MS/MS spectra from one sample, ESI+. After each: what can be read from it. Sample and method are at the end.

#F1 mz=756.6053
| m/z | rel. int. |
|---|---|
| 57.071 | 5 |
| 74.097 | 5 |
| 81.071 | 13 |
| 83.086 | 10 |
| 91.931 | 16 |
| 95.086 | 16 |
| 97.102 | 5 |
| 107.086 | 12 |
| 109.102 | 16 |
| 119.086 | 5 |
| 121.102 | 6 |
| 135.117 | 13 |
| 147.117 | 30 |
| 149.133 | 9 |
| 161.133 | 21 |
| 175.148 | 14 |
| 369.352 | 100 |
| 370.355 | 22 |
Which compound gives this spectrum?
Fragments with one fitting formula: 149.133 C11H17+, 147.117 C11H15+, 135.117 C10H15+, 121.102 C9H13+, 109.102 C8H13+, 107.086 C8H11+, 95.086 C7H11+, 83.086 C6H11+, 81.071 C6H9+, 74.097 C4H12N+. Eluted at 16.0 min.

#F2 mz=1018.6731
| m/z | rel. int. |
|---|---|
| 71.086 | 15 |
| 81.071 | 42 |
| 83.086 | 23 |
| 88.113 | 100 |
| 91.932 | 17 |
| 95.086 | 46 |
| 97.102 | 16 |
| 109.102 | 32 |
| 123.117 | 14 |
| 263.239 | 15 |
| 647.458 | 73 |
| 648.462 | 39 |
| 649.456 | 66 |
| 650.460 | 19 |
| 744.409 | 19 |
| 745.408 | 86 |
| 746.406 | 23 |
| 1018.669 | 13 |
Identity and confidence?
Fragments with one fitting formula: 109.102 C8H13+, 97.102 C7H13+, 95.086 C7H11+, 88.113 C5H14N+, 83.086 C6H11+, 81.071 C6H9+, 71.086 C5H11+. Eluted at 16.0 min.

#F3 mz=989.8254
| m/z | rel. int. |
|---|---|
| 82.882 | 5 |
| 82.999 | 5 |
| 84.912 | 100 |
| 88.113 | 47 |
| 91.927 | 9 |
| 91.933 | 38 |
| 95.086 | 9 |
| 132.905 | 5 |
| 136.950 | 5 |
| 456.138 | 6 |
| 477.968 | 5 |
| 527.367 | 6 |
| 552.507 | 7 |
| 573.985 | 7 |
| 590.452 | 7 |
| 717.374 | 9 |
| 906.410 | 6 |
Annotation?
Composition C63H109N2O6+; not identified further. This ion alone may not settle the call. Much of the strong signal is not assigned to this ion. Eluted at 16.1 min.

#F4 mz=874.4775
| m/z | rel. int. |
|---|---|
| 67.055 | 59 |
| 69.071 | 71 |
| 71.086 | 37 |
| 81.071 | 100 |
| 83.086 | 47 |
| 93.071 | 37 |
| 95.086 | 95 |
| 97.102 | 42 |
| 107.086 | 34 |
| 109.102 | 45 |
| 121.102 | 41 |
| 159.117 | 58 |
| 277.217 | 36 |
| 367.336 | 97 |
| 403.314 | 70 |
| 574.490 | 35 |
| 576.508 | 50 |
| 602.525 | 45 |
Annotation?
Fragments with one fitting formula: 121.102 C9H13+, 109.102 C8H13+, 107.086 C8H11+, 97.102 C7H13+, 95.086 C7H11+, 93.071 C7H9+, 83.086 C6H11+, 81.071 C6H9+, 71.086 C5H11+, 69.071 C5H9+, 67.055 C5H7+. Eluted at 16.1 min.

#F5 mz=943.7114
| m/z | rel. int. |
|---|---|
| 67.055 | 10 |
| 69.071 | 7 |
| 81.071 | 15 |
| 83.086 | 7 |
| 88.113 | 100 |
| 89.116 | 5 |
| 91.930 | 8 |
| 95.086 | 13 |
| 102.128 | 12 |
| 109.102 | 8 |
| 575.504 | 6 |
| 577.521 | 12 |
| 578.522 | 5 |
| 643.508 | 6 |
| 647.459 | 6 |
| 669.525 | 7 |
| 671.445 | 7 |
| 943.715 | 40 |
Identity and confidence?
Composition C59H100KO6+; not identified further. This ion alone may not settle the call. Much of the strong signal is not assigned to this ion. Eluted at 16.1 min.

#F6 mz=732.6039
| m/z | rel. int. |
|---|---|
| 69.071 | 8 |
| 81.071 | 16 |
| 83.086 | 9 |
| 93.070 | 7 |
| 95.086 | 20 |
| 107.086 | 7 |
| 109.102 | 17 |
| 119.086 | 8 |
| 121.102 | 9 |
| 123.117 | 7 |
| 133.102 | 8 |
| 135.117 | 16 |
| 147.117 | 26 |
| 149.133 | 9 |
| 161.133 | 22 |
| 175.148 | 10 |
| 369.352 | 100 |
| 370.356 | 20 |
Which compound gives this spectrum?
Fragments with one fitting formula: 161.133 C12H17+, 149.133 C11H17+, 147.117 C11H15+, 135.117 C10H15+, 133.102 C10H13+, 123.117 C9H15+, 121.102 C9H13+, 119.086 C9H11+, 109.102 C8H13+, 107.086 C8H11+, 95.086 C7H11+, 93.070 C7H9+, 83.086 C6H11+, 81.071 C6H9+, 69.071 C5H9+. Tentative formulas, best first: C41H82NO9+ (score 0.19, explains 94%). Eluted at 16.1 min.

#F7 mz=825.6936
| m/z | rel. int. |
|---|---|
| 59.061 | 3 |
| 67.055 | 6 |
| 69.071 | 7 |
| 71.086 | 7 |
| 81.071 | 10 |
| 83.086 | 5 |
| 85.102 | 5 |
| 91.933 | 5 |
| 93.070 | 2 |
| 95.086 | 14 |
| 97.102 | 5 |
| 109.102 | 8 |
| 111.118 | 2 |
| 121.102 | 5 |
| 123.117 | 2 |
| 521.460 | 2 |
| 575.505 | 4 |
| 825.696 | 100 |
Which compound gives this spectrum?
Ion C51H94NaO6+, likely [M+Na]+ of C51H94O6; structure open. Class: Glycerolipids. Confidence 0.90. Eluted at 16.1 min.
Peak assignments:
- 825.696 C51H94NaO6+ (precursor)
- 123.117 C9H15+
- 121.102 C9H13+
- 111.118 C8H15+
- 109.102 C8H13+
- 97.102 C7H13+
- 95.086 C7H11+
- 93.070 C7H9+
- 85.102 C6H13+
- 83.086 C6H11+
- 81.071 C6H9+
- 71.086 C5H11+
- 69.071 C5H9+
- 67.055 C5H7+

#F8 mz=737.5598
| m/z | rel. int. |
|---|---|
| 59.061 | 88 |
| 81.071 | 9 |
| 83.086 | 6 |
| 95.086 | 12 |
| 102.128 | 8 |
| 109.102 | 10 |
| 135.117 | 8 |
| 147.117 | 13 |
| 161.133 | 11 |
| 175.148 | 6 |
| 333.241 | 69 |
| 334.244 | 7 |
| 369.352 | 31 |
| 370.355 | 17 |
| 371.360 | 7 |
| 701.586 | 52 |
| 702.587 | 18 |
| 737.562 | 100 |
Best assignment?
Neutral losses: HCl to 701.586. Fragments with one fitting formula: 161.133 C12H17+, 147.117 C11H15+, 135.117 C10H15+, 109.102 C8H13+, 102.128 C6H16N+, 95.086 C7H11+, 83.086 C6H11+, 81.071 C6H9+, 59.061 C2H7N2+. Eluted at 16.1 min.

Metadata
Species: Homo sapiens
Mass spectrometer: Q-Exactive
Preparation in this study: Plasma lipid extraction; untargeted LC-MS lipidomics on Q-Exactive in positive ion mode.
Clinical group: normal control
Material: plasma
Method: positive mode LC-MS, Q-Exactive
Project: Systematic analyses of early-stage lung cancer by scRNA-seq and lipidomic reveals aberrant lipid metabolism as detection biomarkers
